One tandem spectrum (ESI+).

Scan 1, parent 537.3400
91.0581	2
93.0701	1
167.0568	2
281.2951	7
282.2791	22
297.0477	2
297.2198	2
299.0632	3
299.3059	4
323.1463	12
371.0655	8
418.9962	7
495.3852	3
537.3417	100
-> Fragments with one fitting formula: 167.0568 C6H7N4O2+, 93.0701 C7H9+. Formula: undetermined. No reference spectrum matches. Retention 10.4 min.

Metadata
Source given for the study: environmental samples
Acquired on: Q Exactive
Study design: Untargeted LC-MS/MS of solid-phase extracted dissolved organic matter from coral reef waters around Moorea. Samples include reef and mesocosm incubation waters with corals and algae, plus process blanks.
Preparation in this study: Water samples extracted by solid-phase extraction (PPL), analyzed by LC-MS/MS on a Q Exactive, positive-mode data-dependent acquisition.
Run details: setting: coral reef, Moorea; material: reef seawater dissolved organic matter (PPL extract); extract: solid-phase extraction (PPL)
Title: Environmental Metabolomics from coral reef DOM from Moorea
